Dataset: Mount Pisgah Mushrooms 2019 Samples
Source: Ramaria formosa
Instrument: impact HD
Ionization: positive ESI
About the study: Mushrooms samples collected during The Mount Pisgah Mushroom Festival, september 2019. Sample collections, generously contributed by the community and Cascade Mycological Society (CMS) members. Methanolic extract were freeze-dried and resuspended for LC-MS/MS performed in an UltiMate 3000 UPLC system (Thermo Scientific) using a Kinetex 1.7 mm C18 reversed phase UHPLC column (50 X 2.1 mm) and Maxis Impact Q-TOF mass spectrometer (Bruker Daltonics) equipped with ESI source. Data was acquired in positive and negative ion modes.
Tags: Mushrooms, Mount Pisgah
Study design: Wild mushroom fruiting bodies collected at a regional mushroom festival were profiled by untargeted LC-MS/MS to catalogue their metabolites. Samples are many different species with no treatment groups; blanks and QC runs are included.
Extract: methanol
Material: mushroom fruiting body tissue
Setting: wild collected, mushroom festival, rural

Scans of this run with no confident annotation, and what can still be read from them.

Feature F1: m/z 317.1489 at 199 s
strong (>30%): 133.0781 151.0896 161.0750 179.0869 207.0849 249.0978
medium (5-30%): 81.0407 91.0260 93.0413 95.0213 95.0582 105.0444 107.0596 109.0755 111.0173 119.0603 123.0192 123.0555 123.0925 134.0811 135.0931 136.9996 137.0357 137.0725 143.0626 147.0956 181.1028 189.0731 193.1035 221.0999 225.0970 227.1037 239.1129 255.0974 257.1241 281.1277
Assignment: Losses from the precursor: 2 H2O to 281.1277. Low-mass fragments fit 123.0925 C7H11N2+, 123.0555 C6H7N2O+, 119.0603 C7H7N2+, 109.0755 C6H9N2+, 107.0596 C6H7N2+, 105.0444 C6H5N2+.

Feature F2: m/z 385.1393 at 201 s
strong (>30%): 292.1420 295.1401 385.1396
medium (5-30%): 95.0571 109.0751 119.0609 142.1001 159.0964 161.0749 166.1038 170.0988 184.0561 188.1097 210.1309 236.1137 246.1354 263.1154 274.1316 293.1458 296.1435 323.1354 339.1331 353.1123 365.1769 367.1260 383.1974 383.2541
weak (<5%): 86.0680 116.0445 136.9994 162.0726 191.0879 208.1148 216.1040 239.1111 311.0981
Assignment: Losses from the precursor: CH2O2 to 339.1331. Formula candidates: C21H22FN2O2S+ (score 0.14, explains 72%).

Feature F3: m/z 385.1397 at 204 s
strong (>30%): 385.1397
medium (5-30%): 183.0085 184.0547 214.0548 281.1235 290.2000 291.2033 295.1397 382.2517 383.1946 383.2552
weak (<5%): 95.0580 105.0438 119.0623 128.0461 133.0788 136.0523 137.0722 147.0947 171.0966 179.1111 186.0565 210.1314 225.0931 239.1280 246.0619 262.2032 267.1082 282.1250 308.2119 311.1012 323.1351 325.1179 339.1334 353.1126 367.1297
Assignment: Losses from the precursor: H2O to 367.1297, CH4O to 353.1126, CH2O2 to 339.1334.

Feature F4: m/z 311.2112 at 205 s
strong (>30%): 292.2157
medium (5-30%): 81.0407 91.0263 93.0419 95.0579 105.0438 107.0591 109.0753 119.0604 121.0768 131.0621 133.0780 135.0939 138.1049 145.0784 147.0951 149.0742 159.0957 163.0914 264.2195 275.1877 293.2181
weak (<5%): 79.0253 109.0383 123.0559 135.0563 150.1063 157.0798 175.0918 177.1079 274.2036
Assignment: Low-mass fragments fit 119.0604 C7H7N2+, 109.0753 C6H9N2+.

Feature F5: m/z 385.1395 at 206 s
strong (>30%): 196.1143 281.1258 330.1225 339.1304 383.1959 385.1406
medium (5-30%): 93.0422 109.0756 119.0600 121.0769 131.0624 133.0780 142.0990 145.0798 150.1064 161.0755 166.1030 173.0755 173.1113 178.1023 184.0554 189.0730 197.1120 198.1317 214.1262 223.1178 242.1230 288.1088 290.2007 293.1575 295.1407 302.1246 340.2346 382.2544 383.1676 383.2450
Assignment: Low-mass fragments fit 119.0600 C7H7N2+, 109.0756 C6H9N2+.

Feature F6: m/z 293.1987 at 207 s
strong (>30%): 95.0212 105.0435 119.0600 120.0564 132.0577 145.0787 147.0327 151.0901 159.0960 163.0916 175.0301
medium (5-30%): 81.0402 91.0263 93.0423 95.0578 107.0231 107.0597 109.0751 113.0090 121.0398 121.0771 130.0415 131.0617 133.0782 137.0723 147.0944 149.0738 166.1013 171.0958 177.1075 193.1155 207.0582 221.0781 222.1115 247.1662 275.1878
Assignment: Losses from the precursor: H2O to 275.1878. Low-mass fragments fit 119.0600 C7H7N2+, 107.0597 C6H7N2+.

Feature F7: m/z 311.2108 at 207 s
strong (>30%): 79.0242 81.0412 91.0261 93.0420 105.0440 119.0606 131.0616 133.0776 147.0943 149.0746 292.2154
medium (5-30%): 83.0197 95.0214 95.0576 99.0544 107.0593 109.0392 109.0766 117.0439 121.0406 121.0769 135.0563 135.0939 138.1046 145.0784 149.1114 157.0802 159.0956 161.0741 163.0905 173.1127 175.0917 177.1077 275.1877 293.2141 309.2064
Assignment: Low-mass fragments fit 119.0606 C7H7N2+, 117.0439 C7H5N2+, 109.0766 C6H9N2+, 109.0392 C5H5N2O+, 105.0440 C6H5N2+, 99.0544 C4H7N2O+.

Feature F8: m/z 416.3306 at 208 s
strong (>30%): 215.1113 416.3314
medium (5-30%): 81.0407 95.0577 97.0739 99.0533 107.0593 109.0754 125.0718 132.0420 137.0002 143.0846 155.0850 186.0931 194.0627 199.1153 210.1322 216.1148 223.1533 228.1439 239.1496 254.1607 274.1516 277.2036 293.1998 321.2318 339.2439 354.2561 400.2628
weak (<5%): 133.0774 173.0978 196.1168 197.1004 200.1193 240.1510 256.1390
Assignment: Low-mass fragments fit 155.0850 C12H11+, 125.0718 C6H9N2O+, 109.0754 C6H9N2+.
